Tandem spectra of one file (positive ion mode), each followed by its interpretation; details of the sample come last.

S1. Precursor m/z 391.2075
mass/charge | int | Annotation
150.0915 | 17.4 | C9H12NO+
164.1080 | 10.8 | C10H14NO+
180.1018 | 7.0 | C10H14NO2+
198.1125 | 13.7 | C10H16NO3+
212.1286 | 15.8 | C11H18NO3+
216.1230 | 46.9 | C10H18NO4+
230.1382 | 100.0 | C11H20NO4+
231.1428 | 10.5 | 
248.1505 | 8.3 | C11H22NO5+
307.1648 | 25.8 | C16H23N2O4+ (CH8O4 lost)
309.1796 | 22.0 | C16H25N2O4+ (CH6O4 lost)
355.1873 | 21.9 | C17H27N2O6+ (2 H2O lost)
357.1988 | 12.9 | 
373.1969 | 7.2 | C17H29N2O7+ (H2O lost)
Annotation?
Likely formula C17H30N2O8 ([M+H]+, ion C17H31N2O8+). Class: Carboxylic acids and derivatives. Confidence 0.89. Eluted at 1.3 min.
Ranked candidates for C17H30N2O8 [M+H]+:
CC(C)CC(NCC(=O)C(O)C(O)C(O)CO)C(=O)N1CCCC1C(=O)O (in silico) 17%
CCC(C)C(NCC(=O)C(O)C(O)C(O)CO)C(=O)N1CCCC1C(=O)O (in silico) 3%
none of these 80%

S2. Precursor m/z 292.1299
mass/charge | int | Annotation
84.0448 | 12.3 | C4H6NO+
103.0540 | 8.6 | C8H7+
107.0477 | 2.6 | 
120.0804 | 100.0 | C8H10N+
121.0843 | 4.2 | 
130.0499 | 3.8 | 
131.0494 | 9.2 | C9H7O+
146.0591 | 5.4 | C9H8NO+
149.0574 | 4.4 | 
166.0863 | 11.3 | C9H12NO2+
186.0913 | 11.6 | C12H12NO+
188.0708 | 6.9 | C11H10NO2+
232.0964 | 10.0 | C13H14NO3+ (CH4N2O lost)
278.1010 | 3.6 | 
Best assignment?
Ion formula probably C14H18N3O4+. A better scan would help confirm this. Confidence 0.73. Eluted at 1.4 min.
Ranked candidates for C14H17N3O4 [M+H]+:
NC(CO)C(=O)NC(Cc1c[nH]c2ccccc12)C(=O)O 23%
none of these 77%

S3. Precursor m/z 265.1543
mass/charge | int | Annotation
72.0819 | 64.5 | C4H10N+
103.0523 | 5.2 | C8H7+
116.0726 | 4.7 | 
120.0455 | 4.3 | C7H6NO+
120.0809 | 100.0 | C8H10N+
121.0815 | 7.6 | 
149.0586 | 4.4 | C9H9O2+
152.9748 | 4.3 | 
165.0058 | 4.7 | 
166.0868 | 23.2 | C9H12NO2+ (C5H9NO lost)
183.0166 | 6.8 | 
What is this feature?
Likely formula C14H20N2O3 ([M+H]+, ion C14H21N2O3+). Confidence 0.99. Eluted at 2.1 min.
Ranked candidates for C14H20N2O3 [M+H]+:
Valylphenylalanine, CC(C)C(N)C(=O)NC(Cc1ccccc1)C(=O)O 10%
none of these 90%

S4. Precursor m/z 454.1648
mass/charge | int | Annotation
120.0799 | 100.0 | C8H10N+
121.0842 | 9.2 | 
129.1015 | 4.6 | C6H13N2O+
136.0760 | 4.0 | 
161.0831 | 5.2 | 
186.0905 | 5.9 | C12H12NO+
205.0708 | 5.0 | C8H13O6+
222.1017 | 4.6 | C14H12N3+
223.1090 | 6.2 | 
231.1079 | 5.0 | 
235.1018 | 10.1 | 
249.1240 | 17.8 | 
277.1178 | 11.5 | 
284.0800 | 6.7 | C9H18NO7S+
Annotation?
Likely formula C20H27N3O7S ([M+H]+, ion C20H28N3O7S+). Confidence 0.81. Eluted at 3.0 min.
Ranked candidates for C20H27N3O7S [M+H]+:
C=CC[S+]([O-])CC(NC(=O)C(Cc1ccccc1)NC(=O)CCC(N)C(=O)O)C(=O)O (in silico) 16%
none of these 84%

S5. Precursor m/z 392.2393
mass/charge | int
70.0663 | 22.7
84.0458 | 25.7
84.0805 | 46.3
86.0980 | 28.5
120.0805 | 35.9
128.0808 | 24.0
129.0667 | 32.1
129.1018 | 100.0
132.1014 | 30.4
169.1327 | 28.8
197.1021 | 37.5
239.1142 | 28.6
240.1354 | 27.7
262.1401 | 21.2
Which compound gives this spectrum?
Low-mass fragments fit 86.0980 C5H12N+, 84.0805 C5H10N+, 84.0458 C4H6NO+, 70.0663 C4H8N+. Often a marker: 86.0980 (leucine or isoleucine immonium), 84.0805 (lysine or pipecolate immonium), 84.0458 (glutamate or glutamine fragment); isomers are possible. Eluted at 3.1 min.

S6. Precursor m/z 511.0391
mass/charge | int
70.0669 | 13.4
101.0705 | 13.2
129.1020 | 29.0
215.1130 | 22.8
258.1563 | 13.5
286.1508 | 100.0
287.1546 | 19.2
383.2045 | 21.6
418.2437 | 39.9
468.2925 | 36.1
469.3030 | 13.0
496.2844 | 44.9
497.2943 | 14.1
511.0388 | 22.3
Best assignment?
Low-mass fragments fit 101.0705 C4H9N2O+. Eluted at 3.1 min.

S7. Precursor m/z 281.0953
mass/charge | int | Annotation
88.0221 | 24.0 | C3H6NS+
103.0559 | 6.2 | C5H11S+
110.0702 | 2.5 | 
120.0804 | 100.0 | C8H10N+
121.0847 | 9.3 | 
131.0486 | 6.2 | C9H7O+
132.0797 | 30.8 | C9H10N+
133.0851 | 3.2 | 
149.0614 | 2.7 | 
166.0857 | 16.2 | C9H12NO2+
178.0848 | 5.2 | C10H12NO2+
190.0685 | 3.1 | 
235.0879 | 2.3 | 
Which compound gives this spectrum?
Likely 3-phenyl-2-(1,3-thiazolidine-4-carbonylamino)propanoic acid, O=C(O)C(Cc1ccccc1)NC(=O)C1CSCN1 or a close isomer (C13H16N2O3S, [M+H]+). Confidence 0.72. Eluted at 3.1 min.
Ranked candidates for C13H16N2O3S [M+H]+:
3-phenyl-2-(1,3-thiazolidine-4-carbonylamino)propanoic acid, O=C(O)C(Cc1ccccc1)NC(=O)C1CSCN1 72%
none of these 28%

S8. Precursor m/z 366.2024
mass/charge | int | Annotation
72.0833 | 4.3 | 
74.0592 | 3.6 | 
84.0798 | 3.2 | 
86.0975 | 4.6 | C5H12N+
101.0708 | 6.5 | C4H9N2O+
110.0972 | 3.2 | 
120.0805 | 13.9 | C8H10N+
128.1057 | 14.5 | C7H14NO+
129.1010 | 8.3 | C6H13N2O+
155.1151 | 3.5 | 
166.0863 | 5.9 | C9H12NO2+
173.1284 | 100.0 | C8H17N2O2+
174.1342 | 7.6 | 
201.1248 | 5.2 | 
Identity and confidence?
Tentatively Thr-Val-Phe, CC(C)C(NC(=O)C(N)C(C)O)C(=O)NC(Cc1ccccc1)C(=O)O or a related isomer (C18H27N3O5, [M+H]+). Confidence 0.53. Eluted at 3.2 min.
Ranked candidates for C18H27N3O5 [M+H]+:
Thr-Val-Phe, CC(C)C(NC(=O)C(N)C(C)O)C(=O)NC(Cc1ccccc1)C(=O)O 53%
none of these 47%

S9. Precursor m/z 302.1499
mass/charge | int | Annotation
70.0659 | 4.2 | C4H8N+
114.0534 | 5.4 | C5H8NO2+
116.0689 | 7.3 | C5H10NO2+
117.0574 | 4.7 | 
125.0703 | 7.3 | C6H9N2O+
130.0659 | 20.1 | C9H8N+
132.0814 | 43.3 | C9H10N+
142.0668 | 7.2 | 
144.0815 | 18.5 | C10H10N+
159.0921 | 100.0 | C10H11N2+
160.0677 | 5.4 | 
160.0950 | 12.2 | 
170.0602 | 21.9 | C11H8NO+
172.0777 | 8.0 | 
Annotation?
Likely trp-pro, NC(Cc1c[nH]c2ccccc12)C(=O)N1CCCC1C(=O)O or a close isomer (C16H19N3O3, [M+H]+). Class: Carboxylic acids and derivatives. Confidence 0.84. Eluted at 3.3 min.
Ranked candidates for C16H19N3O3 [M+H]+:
trp-pro, NC(Cc1c[nH]c2ccccc12)C(=O)N1CCCC1C(=O)O 84%
none of these 16%

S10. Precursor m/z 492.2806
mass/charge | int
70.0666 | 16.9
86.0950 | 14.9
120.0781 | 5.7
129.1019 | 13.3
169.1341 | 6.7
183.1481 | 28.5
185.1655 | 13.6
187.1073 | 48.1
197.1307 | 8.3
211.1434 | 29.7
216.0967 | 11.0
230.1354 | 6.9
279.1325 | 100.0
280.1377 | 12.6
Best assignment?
Low-mass fragments fit 86.0950 C5H12N+, 70.0666 C4H8N+. Often a marker: 70.0666 (proline immonium); isomers are possible. Eluted at 3.5 min.

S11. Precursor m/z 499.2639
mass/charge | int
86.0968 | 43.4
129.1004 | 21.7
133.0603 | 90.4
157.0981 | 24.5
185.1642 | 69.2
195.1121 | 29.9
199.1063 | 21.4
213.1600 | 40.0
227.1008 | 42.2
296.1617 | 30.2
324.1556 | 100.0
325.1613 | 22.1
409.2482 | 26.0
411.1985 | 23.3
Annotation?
Low-mass fragments fit 86.0968 C5H12N+. Often a marker: 86.0968 (leucine or isoleucine immonium); isomers are possible. Eluted at 3.6 min.

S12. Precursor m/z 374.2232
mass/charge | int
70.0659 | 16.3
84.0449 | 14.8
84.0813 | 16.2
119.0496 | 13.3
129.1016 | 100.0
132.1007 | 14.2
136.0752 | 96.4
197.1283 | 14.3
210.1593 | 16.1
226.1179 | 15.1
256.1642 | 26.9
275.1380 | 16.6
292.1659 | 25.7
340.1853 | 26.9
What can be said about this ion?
Low-mass fragments fit 84.0813 C5H10N+, 84.0449 C4H6NO+, 70.0659 C4H8N+. Often a marker: 84.0813 (lysine or pipecolate immonium), 70.0659 (proline immonium); isomers are possible. Eluted at 3.7 min.

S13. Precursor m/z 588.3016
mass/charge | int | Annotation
129.1004 | 17.9 | 
166.0870 | 27.0 | C9H12NO2+
169.1329 | 100.0 | C9H17N2O+
181.0964 | 18.5 | C9H13N2O2+
197.1272 | 72.1 | C10H17N2O2+
209.0901 | 23.7 | 
263.1390 | 89.0 | C14H19N2O3+
326.1724 | 57.2 | 
340.1850 | 14.4 | 
341.1841 | 14.3 | 
483.2327 | 15.0 | 
554.2994 | 18.5 | 
582.2935 | 17.1 | 
588.3030 | 27.8 | C29H42N5O8+ (precursor)
What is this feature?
Likely CC(C)C(NC(=O)C1CCCN1)C(=O)NC(CCC(=O)O)C(=O)N1CCCC1C(=O)NC(Cc1ccccc1)C(=O)O or a close isomer (C29H41N5O8, [M+H]+). Confidence 0.76. Eluted at 3.8 min.
Ranked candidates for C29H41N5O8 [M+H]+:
CC(C)C(NC(=O)C1CCCN1)C(=O)NC(CCC(=O)O)C(=O)N1CCCC1C(=O)NC(Cc1ccccc1)C(=O)O 76%
none of these 24%

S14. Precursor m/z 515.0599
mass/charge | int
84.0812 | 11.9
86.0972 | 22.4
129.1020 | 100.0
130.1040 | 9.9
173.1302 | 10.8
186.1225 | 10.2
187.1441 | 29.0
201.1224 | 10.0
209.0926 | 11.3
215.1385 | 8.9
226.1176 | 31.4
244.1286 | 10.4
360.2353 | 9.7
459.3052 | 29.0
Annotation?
Low-mass fragments fit 86.0972 C5H12N+, 84.0812 C5H10N+. Often a marker: 86.0972 (leucine or isoleucine immonium); isomers are possible. Eluted at 3.8 min.

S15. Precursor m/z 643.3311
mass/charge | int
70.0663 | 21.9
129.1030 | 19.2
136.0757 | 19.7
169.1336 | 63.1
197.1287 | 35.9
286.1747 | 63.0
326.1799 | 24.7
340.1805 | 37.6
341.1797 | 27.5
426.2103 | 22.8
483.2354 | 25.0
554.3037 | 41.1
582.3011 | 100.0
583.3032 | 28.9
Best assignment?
Low-mass fragments fit 70.0663 C4H8N+. Often a marker: 70.0663 (proline immonium); isomers are possible. Eluted at 3.9 min.

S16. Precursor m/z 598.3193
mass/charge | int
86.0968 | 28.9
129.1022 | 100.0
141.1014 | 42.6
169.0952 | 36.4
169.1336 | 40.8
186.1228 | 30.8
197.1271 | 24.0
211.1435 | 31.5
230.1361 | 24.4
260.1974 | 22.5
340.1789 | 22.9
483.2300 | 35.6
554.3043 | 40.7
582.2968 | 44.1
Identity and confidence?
Low-mass fragments fit 86.0968 C5H12N+. Often a marker: 86.0968 (leucine or isoleucine immonium); isomers are possible. Eluted at 4.1 min.

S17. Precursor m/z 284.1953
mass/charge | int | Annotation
85.0299 | 9.2 | C4H5O2+
114.0647 | 22.6 | C4H8N3O+
122.0700 | 10.7 | C6H8N3+
139.1109 | 10.2 | C9H15O+
168.0738 | 10.3 | 
171.1372 | 9.7 | C10H19O2+
195.1497 | 11.0 | C11H19N2O+ (C3H7NO2 lost)
206.1641 | 100.0 | C12H20N3+ (C2H6O3 lost)
207.1649 | 12.2 | 
226.1536 | 18.5 | C11H20N3O2+ (C3H6O lost)
234.1588 | 42.2 | C13H20N3O+ (CH6O2 lost)
252.1697 | 40.4 | C13H22N3O2+ (CH4O lost)
266.1848 | 23.2 | C14H24N3O2+ (H2O lost)
284.1941 | 24.7 | C14H26N3O3+ (precursor)
Which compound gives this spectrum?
Likely formula C14H25N3O3 ([M+H]+, ion C14H26N3O3+). Confidence 0.73. Eluted at 4.1 min.

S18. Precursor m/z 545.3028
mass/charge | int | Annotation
120.0797 | 40.8 | C8H10N+
129.1007 | 19.8 | 
143.1175 | 39.6 | C7H15N2O+
199.1043 | 21.1 | C4H15N4O5+
204.1330 | 51.4 | C8H18N3O3+
217.1318 | 100.0 | C13H17N2O+
227.1006 | 92.7 | 
245.1258 | 44.6 | 
271.0558 | 26.5 | 
326.1708 | 59.5 | 
338.6841 | 28.8 | 
351.2008 | 43.7 | 
460.7455 | 19.3 | 
473.2416 | 19.0 | C24H33N4O6+ (C3H8N2 lost)
Which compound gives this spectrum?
Likely formula C27H40N6O6 ([M+H]+, ion C27H41N6O6+). A better scan would help confirm this. Confidence 0.82. Eluted at 4.2 min.
Ranked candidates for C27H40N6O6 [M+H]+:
CC(C)CC(NC(=O)C(NC(=O)C(CCC(N)=O)NC(=O)C(N)Cc1c[nH]c2ccccc12)C(C)C)C(=O)O (in silico) 10%
CCC(C)C(NC(=O)C(NC(=O)C(CCC(N)=O)NC(=O)C(N)Cc1c[nH]c2ccccc12)C(C)C)C(=O)O (in silico) 5%
none of these 85%

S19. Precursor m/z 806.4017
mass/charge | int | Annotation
120.0801 | 14.1 | C8H10N+
169.0952 | 8.2 | 
217.1311 | 12.8 | 
219.1481 | 8.5 | C13H19N2O+
245.1123 | 100.0 | 
246.1138 | 14.4 | 
247.1368 | 7.1 | C9H19N4O4+
316.1629 | 10.8 | 
318.1791 | 10.1 | 
392.1818 | 8.8 | 
489.2318 | 43.2 | 
560.2645 | 13.4 | 
562.2962 | 7.8 | 
806.4030 | 16.3 | C41H56N7O10+ (precursor)
What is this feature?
Likely formula C41H55N7O10 ([M+H]+, ion C41H56N7O10+). A better scan would help confirm this. Confidence 0.76. Eluted at 4.2 min.
Ranked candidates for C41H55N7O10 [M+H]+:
CC(NC(=O)C(NC(=O)C(N)Cc1ccccc1)C(C)C)C(=O)N1CCCC1C(=O)NC(Cc1ccccc1)C(=O)N1CCCC1C(=O)NC(CCC(=O)O)C(=O)O 42%
none of these 58%

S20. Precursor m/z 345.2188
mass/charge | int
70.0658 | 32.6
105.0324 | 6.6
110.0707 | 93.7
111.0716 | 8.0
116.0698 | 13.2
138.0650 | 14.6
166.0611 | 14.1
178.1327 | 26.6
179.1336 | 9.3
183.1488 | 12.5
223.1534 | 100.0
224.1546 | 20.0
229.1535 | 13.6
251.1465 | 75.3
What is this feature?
Likely magnesium adduct ion: MgC13H34N2O5Na+. Confidence 0.51. Eluted at 4.2 min.

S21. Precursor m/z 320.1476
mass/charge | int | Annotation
86.0966 | 53.7 | C5H12N+
131.0490 | 49.3 | C9H7O+
135.0429 | 44.8 | C8H7O2+
138.0904 | 40.6 | C8H12NO+
151.0376 | 100.0 | C8H7O3+
152.1052 | 31.5 | C9H14NO+
159.0432 | 42.4 | C10H7O2+
161.0591 | 45.3 | C10H9O2+
170.1158 | 88.3 | C9H16NO2+
187.0363 | 49.0 | C11H7O3+
189.0525 | 61.9 | C11H9O3+
217.0470 | 64.1 | C12H9O4+
274.1423 | 32.9 | C16H20NO3+ (CH2O2 lost)
302.1362 | 54.8 | C17H20NO4+ (H2O lost)
Annotation?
[M+H]+ of C17H21NO5; best candidate, uncertain: O=C(C=CC(O)C(O)c1ccc2c(c1)OCO2)N1CCCCC1. Confidence 0.56. Eluted at 4.3 min.
Ranked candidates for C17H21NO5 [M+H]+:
O=C(C=CC(O)C(O)c1ccc2c(c1)OCO2)N1CCCCC1 56%
O=C(C(O)C(O)C=Cc1ccc2c(c1)OCO2)N1CCCCC1 8%
none of these 36%

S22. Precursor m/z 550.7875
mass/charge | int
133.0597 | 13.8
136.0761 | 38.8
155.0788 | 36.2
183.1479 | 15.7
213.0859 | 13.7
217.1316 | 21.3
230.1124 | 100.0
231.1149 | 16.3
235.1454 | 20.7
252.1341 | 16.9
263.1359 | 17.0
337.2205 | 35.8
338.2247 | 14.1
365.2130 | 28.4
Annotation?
Unknown. Eluted at 4.3 min.

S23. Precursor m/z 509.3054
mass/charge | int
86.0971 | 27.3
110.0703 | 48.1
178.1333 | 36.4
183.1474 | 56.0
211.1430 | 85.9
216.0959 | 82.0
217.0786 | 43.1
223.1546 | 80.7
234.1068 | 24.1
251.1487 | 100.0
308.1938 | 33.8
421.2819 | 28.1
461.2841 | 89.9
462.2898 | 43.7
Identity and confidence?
Low-mass fragments fit 86.0971 C5H12N+. Often a marker: 86.0971 (leucine or isoleucine immonium); isomers are possible. Eluted at 4.4 min.

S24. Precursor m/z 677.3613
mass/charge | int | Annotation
120.0802 | 40.1 | C8H10N+
169.0947 | 41.1 | 
217.1313 | 76.1 | 
219.1476 | 30.6 | C13H19N2O+
245.1263 | 100.0 | 
246.1311 | 20.7 | 
247.1428 | 39.3 | C14H19N2O2+
263.1374 | 34.4 | C14H19N2O3+
311.0783 | 18.3 | 
316.1649 | 29.2 | C17H22N3O3+
333.0591 | 30.6 | 
360.1867 | 84.0 | 
365.1358 | 27.0 | 
431.2257 | 37.5 | 
What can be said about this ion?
Likely CC(NC(=O)C(NC(=O)C(N)Cc1ccccc1)C(C)C)C(=O)N1CCCC1C(=O)NC(Cc1ccccc1)C(=O)N1CCCC1C(=O)O or a close isomer (C36H48N6O7, [M+H]+). Confidence 0.74. Eluted at 4.4 min.
Ranked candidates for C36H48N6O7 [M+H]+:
CC(NC(=O)C(NC(=O)C(N)Cc1ccccc1)C(C)C)C(=O)N1CCCC1C(=O)NC(Cc1ccccc1)C(=O)N1CCCC1C(=O)O 74%
none of these 26%

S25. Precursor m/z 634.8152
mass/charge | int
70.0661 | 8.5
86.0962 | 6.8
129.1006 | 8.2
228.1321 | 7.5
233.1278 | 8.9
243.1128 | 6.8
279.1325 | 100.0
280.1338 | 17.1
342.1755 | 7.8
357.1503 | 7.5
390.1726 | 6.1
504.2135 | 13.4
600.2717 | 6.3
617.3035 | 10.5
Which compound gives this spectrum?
Low-mass fragments fit 86.0962 C5H12N+, 70.0661 C4H8N+. Eluted at 4.4 min.

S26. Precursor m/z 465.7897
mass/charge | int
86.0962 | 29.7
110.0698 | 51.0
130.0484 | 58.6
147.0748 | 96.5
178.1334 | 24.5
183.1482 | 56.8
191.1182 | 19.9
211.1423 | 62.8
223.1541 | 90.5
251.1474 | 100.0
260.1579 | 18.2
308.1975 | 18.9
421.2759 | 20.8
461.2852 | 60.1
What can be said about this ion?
Low-mass fragments fit 86.0962 C5H12N+. Eluted at 4.4 min.

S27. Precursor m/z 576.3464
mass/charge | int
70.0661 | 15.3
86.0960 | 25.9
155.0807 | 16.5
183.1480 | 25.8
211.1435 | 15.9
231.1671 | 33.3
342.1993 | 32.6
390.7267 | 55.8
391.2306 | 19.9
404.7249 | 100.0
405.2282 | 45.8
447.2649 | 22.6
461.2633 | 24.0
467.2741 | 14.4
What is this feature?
Low-mass fragments fit 86.0960 C5H12N+, 70.0661 C4H8N+. Often a marker: 86.0960 (leucine or isoleucine immonium), 70.0661 (proline immonium); isomers are possible. Eluted at 4.5 min.

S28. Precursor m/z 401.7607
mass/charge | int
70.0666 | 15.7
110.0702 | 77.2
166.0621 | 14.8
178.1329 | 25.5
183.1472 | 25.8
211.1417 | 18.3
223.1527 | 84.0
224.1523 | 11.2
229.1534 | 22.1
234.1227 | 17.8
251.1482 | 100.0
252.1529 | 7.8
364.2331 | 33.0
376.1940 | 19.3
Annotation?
Low-mass fragments fit 70.0666 C4H8N+. Often a marker: 70.0666 (proline immonium); isomers are possible. Eluted at 4.6 min.

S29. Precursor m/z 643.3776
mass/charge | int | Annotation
127.0848 | 22.1 | 
155.0805 | 57.1 | C7H11N2O2+
183.1484 | 81.4 | C10H19N2O+
211.1432 | 54.2 | C11H19N2O2+
212.1430 | 9.8 | C15H18N+
245.1849 | 20.6 | C12H25N2O3+
284.1382 | 20.7 | C16H18N3O2+
302.1476 | 15.1 | 
342.2378 | 100.0 | 
343.2404 | 17.7 | 
371.2048 | 14.6 | 
399.2012 | 19.7 | 
512.2803 | 14.9 | C27H38N5O5+
643.3752 | 17.8 | C33H51N6O7+ (precursor)
What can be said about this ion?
Tentatively CCC(C)C(NC(=O)C1CCCN1C(=O)C(Cc1ccccc1)NC(=O)C1CCCN1C(=O)CN)C(=O)NC(CC(C)C)C(=O)O or a related isomer (C33H50N6O7, [M+H]+). Confidence 0.51. Eluted at 4.6 min.
Ranked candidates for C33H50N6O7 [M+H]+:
CCC(C)C(NC(=O)C(NC(=O)C1CCCN1C(=O)C(Cc1ccccc1)NC(=O)C1CCCN1C(=O)CN)C(C)CC)C(=O)O 9%
CCC(C)C(NC(=O)C1CCCN1C(=O)C(Cc1ccccc1)NC(=O)C1CCCN1C(=O)CN)C(=O)NC(CC(C)C)C(=O)O 3%
none of these 88%

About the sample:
Source given for the study: food metagenome
Mass spectrometer: maXis
Preparation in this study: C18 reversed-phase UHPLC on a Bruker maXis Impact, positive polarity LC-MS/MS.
This injection: setting: food; method: maXis Impact C18 RP-UHPLC positive mode; material: steak crostini steak
Title: GFOP CMI workshop test data
Tags: CMI workshop
